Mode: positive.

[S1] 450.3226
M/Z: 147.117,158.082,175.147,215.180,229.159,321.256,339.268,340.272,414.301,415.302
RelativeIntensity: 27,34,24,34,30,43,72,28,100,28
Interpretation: Likely Glycoursodeoxycholic acid, CC(CCC(=O)NCC(=O)O)C1CCC2C3C(O)CC4CC(O)CCC4(C)C3CCC12C (C26H43NO5, [M+H]+). tR 5.4 min.
Fragment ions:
m/z 147.117 C11H15+
m/z 158.082 C7H12NO3+ from *C(C)CCC(=O)NCC(=O)O
m/z 215.180 C16H23+
m/z 229.159 C16H21O+
m/z 414.301 C26H40NO3+ loss of 2 H2O
Chance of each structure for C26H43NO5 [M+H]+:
Glycoursodeoxycholic acid, CC(CCC(=O)NCC(=O)O)C1CCC2C3C(O)CC4CC(O)CCC4(C)C3CCC12C (80%)
glycodeoxycholic acid, CC(CCC(=O)NCC(=O)O)C1CCC2C3CCC4CC(O)CCC4(C)C3CC(O)C12C (3%)
not listed (17%)

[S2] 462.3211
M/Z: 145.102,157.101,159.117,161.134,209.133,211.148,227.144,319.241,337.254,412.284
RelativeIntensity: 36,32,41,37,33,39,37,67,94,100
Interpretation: The ion is C27H44NO5+. tR 5.6 min.
Fragment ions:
m/z 145.102 C11H13+
m/z 157.101 C12H13+
m/z 159.117 C12H15+
m/z 161.134 C12H17+
m/z 209.133 C16H17+
m/z 211.148 C16H19+
m/z 227.144 C16H19O+
m/z 337.254 C24H33O+

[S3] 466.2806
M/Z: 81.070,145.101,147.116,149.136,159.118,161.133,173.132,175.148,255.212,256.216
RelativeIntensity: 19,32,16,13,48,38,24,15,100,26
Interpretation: Low-mass fragments fit 161.133 C12H17+, 159.118 C12H15+, 145.101 C11H13+, 81.070 C6H9+. Formula: undetermined. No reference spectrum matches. tR 5.8 min.

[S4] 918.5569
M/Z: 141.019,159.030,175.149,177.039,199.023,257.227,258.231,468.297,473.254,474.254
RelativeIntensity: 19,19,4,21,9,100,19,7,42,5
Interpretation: C50H80NO14+; most likely C25H38O7 as [2M+NH4]+. No structure assigned. This ion alone may not settle the call. tR 6.1 min.
Fragment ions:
m/z 141.019 C6H5O4+
m/z 159.030 C6H7O5+
m/z 175.149 C13H19+
m/z 177.039 C6H9O6+
m/z 257.227 C19H29+
m/z 468.297 C25H42NO7+
m/z 473.254 C27H37O7+

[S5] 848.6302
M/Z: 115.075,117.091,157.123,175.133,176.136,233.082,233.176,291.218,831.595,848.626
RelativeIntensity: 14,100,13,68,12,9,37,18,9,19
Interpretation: Likely CC(O)COC(C)COC(C)COC(C)COC(C)COC(C)COC(C)COC(C)COC(C)COC(C)COC(C)COC(C)COC(C)COC(C)CO (C42H86O15, [M+NH4]+). Likely class: Organooxygen compounds. tR 6.9 min.
Fragment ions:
m/z 115.075 C6H11O2+
m/z 117.091 C6H13O2+
m/z 157.123 C9H17O2+
m/z 175.133 C9H19O3+
m/z 233.082 C13H13O4+
m/z 233.176 C12H25O4+
m/z 291.218 C15H31O5+
m/z 848.626 C42H90NO15+ precursor
Chance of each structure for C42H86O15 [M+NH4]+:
CC(O)COC(C)COC(C)COC(C)COC(C)COC(C)COC(C)COC(C)COC(C)COC(C)COC(C)COC(C)COC(C)COC(C)CO (76%)
not listed (24%)

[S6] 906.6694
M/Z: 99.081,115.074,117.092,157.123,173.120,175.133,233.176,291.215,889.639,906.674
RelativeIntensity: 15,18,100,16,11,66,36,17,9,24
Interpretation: Likely CC(O)COC(C)COC(C)COC(C)COC(C)COC(C)COC(C)COC(C)COC(C)COC(C)COC(C)COC(C)COC(C)COC(C)COC(C)CO (C45H92O16, [M+NH4]+). tR 7.2 min.
Fragment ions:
m/z 99.081 C6H11O+
m/z 117.092 C6H13O2+
m/z 157.123 C9H17O2+
m/z 173.120 C12H15N+•
m/z 175.133 C9H19O3+
m/z 233.176 C12H25O4+
m/z 906.674 C45H96NO16+ precursor
Chance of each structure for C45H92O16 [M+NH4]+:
CC(O)COC(C)COC(C)COC(C)COC(C)COC(C)COC(C)COC(C)COC(C)COC(C)COC(C)COC(C)COC(C)COC(C)COC(C)CO (74%)
not listed (26%)

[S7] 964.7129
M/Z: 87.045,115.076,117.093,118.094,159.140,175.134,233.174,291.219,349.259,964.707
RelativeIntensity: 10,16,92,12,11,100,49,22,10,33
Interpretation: Likely CC(O)COC(C)COC(C)COC(C)COC(C)COC(C)COC(C)COC(C)COC(C)COC(C)COC(C)COC(C)COC(C)COC(C)COC(C)COC(C)CO (C48H98O17, [M+NH4]+). tR 7.4 min.
Fragment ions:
m/z 87.045 C4H7O2+
m/z 115.076 C6H11O2+
m/z 117.093 C6H13O2+
m/z 175.134 C9H19O3+
m/z 291.219 C15H31O5+
m/z 349.259 C18H37O6+
Chance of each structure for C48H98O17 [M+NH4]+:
CC(O)COC(C)COC(C)COC(C)COC(C)COC(C)COC(C)COC(C)COC(C)COC(C)COC(C)COC(C)COC(C)COC(C)COC(C)COC(C)CO (72%)
not listed (28%)

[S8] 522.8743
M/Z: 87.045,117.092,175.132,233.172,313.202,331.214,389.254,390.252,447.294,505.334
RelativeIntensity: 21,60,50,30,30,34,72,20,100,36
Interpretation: Low-mass fragments fit 117.092 C6H13O2+, 87.045 C4H7O2+. Formula: undetermined. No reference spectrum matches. tR 7.7 min.

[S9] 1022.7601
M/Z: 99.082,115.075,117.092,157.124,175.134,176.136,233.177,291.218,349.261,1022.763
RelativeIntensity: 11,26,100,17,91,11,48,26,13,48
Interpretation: Tentatively CC(O)COC(C)COC(C)COC(C)COC(C)COC(C)COC(C)COC(C)COC(C)COC(C)COC(C)COC(C)COC(C)COC(C)COC(C)COC(C)COC(C)CO (C51H104O18, [M+NH4]+). tR 7.7 min.
Fragment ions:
m/z 99.082 C6H11O+
m/z 117.092 C6H13O2+
m/z 157.124 C9H17O2+
m/z 175.134 C9H19O3+
m/z 233.177 C12H25O4+
m/z 291.218 C15H31O5+
m/z 349.261 C18H37O6+
m/z 1022.763 C51H108NO18+ precursor
Chance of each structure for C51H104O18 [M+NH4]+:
CC(O)COC(C)COC(C)COC(C)COC(C)COC(C)COC(C)COC(C)COC(C)COC(C)COC(C)COC(C)COC(C)COC(C)COC(C)COC(C)COC(C)CO (58%)
not listed (42%)

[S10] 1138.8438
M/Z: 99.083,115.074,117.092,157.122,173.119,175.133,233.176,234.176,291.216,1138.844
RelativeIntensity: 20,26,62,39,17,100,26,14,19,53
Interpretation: Low-mass fragments fit 173.119 C9H17O3+, 117.092 C6H13O2+. Formula: undetermined. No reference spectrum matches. tR 8.2 min.

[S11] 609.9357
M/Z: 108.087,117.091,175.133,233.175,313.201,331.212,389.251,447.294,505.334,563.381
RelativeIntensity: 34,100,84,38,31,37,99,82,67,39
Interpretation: Formula: undetermined. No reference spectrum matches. tR 8.4 min.

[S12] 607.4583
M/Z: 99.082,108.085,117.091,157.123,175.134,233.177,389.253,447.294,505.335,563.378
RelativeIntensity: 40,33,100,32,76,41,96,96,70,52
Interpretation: Low-mass fragments fit 157.123 C9H17O2+. Formula: undetermined. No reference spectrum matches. tR 8.4 min.

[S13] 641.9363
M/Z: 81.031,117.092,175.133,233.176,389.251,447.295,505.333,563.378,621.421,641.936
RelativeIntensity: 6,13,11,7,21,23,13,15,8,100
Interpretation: Low-mass fragments fit 117.092 C6H13O2+. Formula: undetermined. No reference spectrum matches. tR 8.6 min.

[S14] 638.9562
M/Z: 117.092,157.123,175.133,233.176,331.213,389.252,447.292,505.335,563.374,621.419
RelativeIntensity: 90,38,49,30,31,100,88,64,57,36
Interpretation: Formula: undetermined. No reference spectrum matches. tR 8.6 min.

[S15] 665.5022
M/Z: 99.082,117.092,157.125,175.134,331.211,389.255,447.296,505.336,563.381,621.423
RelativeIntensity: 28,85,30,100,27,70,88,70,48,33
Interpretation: Low-mass fragments fit 99.082 C6H11O+. Formula: undetermined. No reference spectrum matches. tR 8.8 min.

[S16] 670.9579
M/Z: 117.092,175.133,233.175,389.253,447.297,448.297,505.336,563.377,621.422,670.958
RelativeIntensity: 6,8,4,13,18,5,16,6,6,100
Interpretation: Low-mass fragments fit 117.092 C6H13O2+. Formula: undetermined. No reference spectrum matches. tR 8.9 min.

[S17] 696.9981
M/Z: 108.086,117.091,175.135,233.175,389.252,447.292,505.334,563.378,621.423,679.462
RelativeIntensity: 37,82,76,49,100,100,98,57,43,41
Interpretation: Formula: undetermined. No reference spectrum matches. tR 9.0 min.

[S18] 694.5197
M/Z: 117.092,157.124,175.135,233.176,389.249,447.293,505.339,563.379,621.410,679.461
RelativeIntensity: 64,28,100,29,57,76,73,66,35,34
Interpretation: Low-mass fragments fit 157.124 C9H17O2+, 117.092 C6H13O2+. Formula: undetermined. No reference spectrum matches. tR 9.1 min.

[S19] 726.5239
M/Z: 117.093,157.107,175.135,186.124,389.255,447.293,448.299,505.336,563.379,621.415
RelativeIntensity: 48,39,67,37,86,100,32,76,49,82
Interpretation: Formula: undetermined. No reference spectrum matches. tR 9.2 min.

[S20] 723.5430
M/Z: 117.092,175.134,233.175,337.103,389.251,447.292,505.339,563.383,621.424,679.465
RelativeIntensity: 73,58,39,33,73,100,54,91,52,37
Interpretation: Low-mass fragments fit 117.092 C6H13O2+. Formula: undetermined. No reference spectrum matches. tR 9.3 min.

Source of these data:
Organism: Homo sapiens
Acquired on: maXis
Sample: method: C18 RP-UHPLC, positive, Bruker maXis Impact; treatment: before probiotic supplement; material: urine; clinical group: pregnant
Data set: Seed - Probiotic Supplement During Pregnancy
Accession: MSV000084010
